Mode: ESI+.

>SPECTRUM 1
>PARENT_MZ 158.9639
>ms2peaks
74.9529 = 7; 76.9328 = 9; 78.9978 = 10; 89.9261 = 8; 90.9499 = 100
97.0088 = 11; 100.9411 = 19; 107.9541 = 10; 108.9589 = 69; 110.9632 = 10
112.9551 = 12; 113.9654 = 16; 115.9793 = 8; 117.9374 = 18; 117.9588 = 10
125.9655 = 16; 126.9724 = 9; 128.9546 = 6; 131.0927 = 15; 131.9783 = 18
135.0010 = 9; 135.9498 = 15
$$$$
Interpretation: Reads as inorganic or metal-containing ion. Observed at 14 s.

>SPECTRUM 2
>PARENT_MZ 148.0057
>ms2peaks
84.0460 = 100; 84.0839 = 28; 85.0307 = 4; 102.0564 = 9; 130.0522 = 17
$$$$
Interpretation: [M+H-2H2O]+ of C4H9NO5S, probably Homocysteic acid, NC(CCS(=O)(=O)O)C(=O)O. This scan alone may not settle the call. Observed at 16 s.
Peaks: m/z 84.0460 C4H6NO+
Ranked candidates for C4H9NO5S [M+H-2H2O]+: Homocysteic acid, NC(CCS(=O)(=O)O)C(=O)O (0.74) | not listed (0.26)

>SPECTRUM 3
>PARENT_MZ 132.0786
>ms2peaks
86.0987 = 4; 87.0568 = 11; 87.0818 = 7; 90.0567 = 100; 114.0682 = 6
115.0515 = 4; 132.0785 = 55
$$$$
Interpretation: Ion formula probably C4H10N3O2+. This scan alone may not settle the call. Observed at 20 s.
Peaks: m/z 132.0785 C4H10N3O2+ precursor | m/z 90.0567 C3H8NO2+ | m/z 87.0568 C3H7N2O+
Ranked candidates for C4H9N3O2 [M+H]+: Creatine, CN(CC(=O)O)C(=N)N (0.46) | not listed (0.54)

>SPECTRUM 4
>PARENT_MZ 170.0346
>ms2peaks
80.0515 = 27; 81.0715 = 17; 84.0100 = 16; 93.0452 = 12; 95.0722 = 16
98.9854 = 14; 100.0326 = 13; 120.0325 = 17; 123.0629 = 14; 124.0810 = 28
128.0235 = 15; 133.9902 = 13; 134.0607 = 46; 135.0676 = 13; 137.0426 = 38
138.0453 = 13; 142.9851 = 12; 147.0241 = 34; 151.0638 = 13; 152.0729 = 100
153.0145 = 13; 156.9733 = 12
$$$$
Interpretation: Neutral losses: C2H2O to 128.0235. No confident formula. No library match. Observed at 21 s.

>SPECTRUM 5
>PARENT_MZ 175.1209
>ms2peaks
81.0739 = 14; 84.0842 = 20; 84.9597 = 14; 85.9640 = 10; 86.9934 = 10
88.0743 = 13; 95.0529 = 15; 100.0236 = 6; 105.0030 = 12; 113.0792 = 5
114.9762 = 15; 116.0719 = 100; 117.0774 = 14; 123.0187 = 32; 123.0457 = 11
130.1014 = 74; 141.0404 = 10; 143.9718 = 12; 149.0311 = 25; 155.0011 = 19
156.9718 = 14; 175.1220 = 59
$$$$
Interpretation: By mass alone: 116.0719 C5H10NO2+. No confident formula. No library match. Observed at 21 s.

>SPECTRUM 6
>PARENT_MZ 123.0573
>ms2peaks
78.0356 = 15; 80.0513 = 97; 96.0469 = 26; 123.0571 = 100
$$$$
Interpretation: Neutral losses: HCN to 96.0469, HNCO to 80.0513, CH3NO to 78.0356. By mass alone: 80.0513 C5H6N+. No confident formula. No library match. Observed at 23 s.

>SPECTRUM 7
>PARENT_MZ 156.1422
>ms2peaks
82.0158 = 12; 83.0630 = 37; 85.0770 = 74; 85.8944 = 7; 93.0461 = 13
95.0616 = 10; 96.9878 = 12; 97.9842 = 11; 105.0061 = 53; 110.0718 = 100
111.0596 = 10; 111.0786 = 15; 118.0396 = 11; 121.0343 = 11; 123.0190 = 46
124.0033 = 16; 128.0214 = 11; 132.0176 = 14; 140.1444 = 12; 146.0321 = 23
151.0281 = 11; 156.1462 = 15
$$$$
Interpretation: No confident formula. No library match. Observed at 23 s.

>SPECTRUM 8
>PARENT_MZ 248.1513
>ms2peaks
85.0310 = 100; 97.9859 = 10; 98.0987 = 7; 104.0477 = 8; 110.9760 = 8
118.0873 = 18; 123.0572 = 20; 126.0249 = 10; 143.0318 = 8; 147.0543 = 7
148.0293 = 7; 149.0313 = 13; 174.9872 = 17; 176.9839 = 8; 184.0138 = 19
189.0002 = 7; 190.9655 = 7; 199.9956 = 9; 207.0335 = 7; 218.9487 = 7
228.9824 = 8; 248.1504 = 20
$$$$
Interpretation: Composition C11H22NO5+; not identified further. This scan alone may not settle the call. Some main peaks are unassigned, so the spectrum may be mixed. Observed at 23 s.

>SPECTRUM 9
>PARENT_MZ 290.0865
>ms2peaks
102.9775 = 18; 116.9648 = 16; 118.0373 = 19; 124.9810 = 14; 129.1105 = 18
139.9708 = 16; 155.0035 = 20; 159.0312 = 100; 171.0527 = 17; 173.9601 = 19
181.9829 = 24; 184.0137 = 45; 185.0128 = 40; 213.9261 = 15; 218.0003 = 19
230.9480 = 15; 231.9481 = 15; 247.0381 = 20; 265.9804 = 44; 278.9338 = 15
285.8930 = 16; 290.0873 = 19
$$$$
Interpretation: Composition C10H13N5NaO4+; not identified further. Another ion of the same compound would help confirm this. Some main peaks are unassigned, so the spectrum may be mixed. Observed at 25 s.

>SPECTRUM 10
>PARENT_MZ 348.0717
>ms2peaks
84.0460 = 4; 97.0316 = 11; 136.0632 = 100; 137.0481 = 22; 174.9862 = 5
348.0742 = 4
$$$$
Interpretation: [M+H]+ of C10H14N5O7P; probably adenosine 5'-monophosphate, Nc1ncnc2c1ncn2C1OC(COP(=O)(O)O)C(O)C1O or a near isomer. Class: Purine nucleotides. Observed at 27 s.
Peaks: m/z 348.0742 C10H15N5O7P+ precursor | m/z 84.0460 C4H6NO+
Ranked candidates for C10H14N5O7P [M+H]+: adenosine 5'-monophosphate, Nc1ncnc2c1ncn2C1OC(COP(=O)(O)O)C(O)C1O (0.26) | Alpha-adenosine monophosphate, Nc1ncnc2ncn(C3OC(COP(=O)(O)O)C(O)C3O)c12 (0.15) | 2'-Adenylic acid, Nc1ncnc2c1ncn2C1OC(CO)C(O)C1OP(=O)(O)O (0.13) | N=c1ncn(C2OC(COP(=O)(O)O)C(O)C2O)c2nc[nH]c12 (0.09) | 9-(5-O-phosphono-ribofuranosyl)-9H-purin-2-amine, Nc1ncc2ncn(C3OC(COP(=O)(O)O)C(O)C3O)c2n1 (0.04) | not listed (0.33)

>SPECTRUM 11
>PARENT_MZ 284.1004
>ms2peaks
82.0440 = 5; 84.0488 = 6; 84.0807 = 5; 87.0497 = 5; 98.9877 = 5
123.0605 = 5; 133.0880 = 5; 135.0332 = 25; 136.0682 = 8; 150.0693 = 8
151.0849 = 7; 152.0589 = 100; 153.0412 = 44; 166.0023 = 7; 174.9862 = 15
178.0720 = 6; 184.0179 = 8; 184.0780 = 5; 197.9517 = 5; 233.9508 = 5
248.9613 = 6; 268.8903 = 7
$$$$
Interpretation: C10H14N5O5+; most likely C10H13N5O5 as [M+H]+. No structure assigned. Class: Purine nucleosides. Observed at 28 s.
Peaks: m/z 153.0412 C5H5N4O2+ | m/z 84.0807 C5H10N+
Ranked candidates for C10H13N5O5 [M+H]+: Guanosine, Nc1nc2c(ncn2C2OC(CO)C(O)C2O)c(=O)[nH]1 (0.36) | 7-beta-Ribofuranosylguanine, Nc1nc2ncn(C3OC(CO)C(O)C3O)c2c(=O)[nH]1 (0.04) | Crotonoside, Nc1nc(O)nc2c1ncn2C1OC(CO)C(O)C1O (0.03) | not listed (0.57)

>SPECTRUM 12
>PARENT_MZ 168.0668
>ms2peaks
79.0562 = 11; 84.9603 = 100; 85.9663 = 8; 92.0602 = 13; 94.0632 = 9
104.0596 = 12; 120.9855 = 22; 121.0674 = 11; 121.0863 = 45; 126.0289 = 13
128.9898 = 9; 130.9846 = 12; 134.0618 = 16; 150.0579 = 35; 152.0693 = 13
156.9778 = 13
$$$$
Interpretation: Composition C8H10NO3+; not identified further. This scan alone may not settle the call. Some main peaks are unassigned, so the spectrum may be mixed. Observed at 28 s.

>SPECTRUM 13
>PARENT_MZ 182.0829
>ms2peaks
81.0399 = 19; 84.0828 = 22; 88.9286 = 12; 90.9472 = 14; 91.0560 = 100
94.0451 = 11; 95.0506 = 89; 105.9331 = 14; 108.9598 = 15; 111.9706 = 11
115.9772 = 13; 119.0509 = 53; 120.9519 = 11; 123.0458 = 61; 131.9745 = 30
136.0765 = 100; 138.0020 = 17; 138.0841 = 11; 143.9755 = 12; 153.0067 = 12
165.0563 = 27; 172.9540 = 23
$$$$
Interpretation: C9H12NO3+; most likely C9H11NO3 as [M+H]+. No structure assigned. Class: Carboxylic acids and derivatives. Observed at 31 s.
Peaks: m/z 165.0563 C9H9O3+ | m/z 136.0765 C8H10NO+ | m/z 123.0458 C7H7O2+ | m/z 119.0509 C8H7O+ | m/z 95.0506 C6H7O+ | m/z 91.0560 C7H7+
Ranked candidates for C9H11NO3 [M+H]+: Tyrosine, NC(Cc1ccc(O)cc1)C(=O)O (0.26) | o-Tyrosine, NC(Cc1ccccc1O)C(=O)O (0.07) | not listed (0.67)

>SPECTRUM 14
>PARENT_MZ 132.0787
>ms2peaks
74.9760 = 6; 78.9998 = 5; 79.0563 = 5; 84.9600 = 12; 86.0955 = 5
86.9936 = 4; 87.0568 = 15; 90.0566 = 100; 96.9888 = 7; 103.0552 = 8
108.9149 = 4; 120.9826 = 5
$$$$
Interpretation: [M+H]+ of C4H9N3O2, probably Creatine, CN(CC(=O)O)C(=N)N. Class: Carboxylic acids and derivatives. This scan alone may not settle the call. Observed at 52 s.
Peaks: m/z 90.0566 C3H8NO2+ | m/z 87.0568 C3H7N2O+
Ranked candidates for C4H9N3O2 [M+H]+: Creatine, CN(CC(=O)O)C(=N)N (0.78) | not listed (0.22)

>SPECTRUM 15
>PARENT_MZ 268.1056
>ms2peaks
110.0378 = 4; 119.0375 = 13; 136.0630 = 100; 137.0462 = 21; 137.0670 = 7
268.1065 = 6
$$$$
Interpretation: [M+H]+ of C10H13N5O4, probably Adenosine, Nc1ncnc2c1ncn2C1OC(CO)C(O)C1O. Class: Purine nucleosides. Observed at 53 s.
Peaks: m/z 268.1065 C10H14N5O4+ precursor | m/z 137.0462 C5H5N4O+
Ranked candidates for C10H13N5O4 [M+H]+: Adenosine, Nc1ncnc2c1ncn2C1OC(CO)C(O)C1O (0.84) | not listed (0.16)

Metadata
Organism: Mus musculus
Mass spectrometer: maXis
Sample: material: heart tissue; health: uninfected control
Title: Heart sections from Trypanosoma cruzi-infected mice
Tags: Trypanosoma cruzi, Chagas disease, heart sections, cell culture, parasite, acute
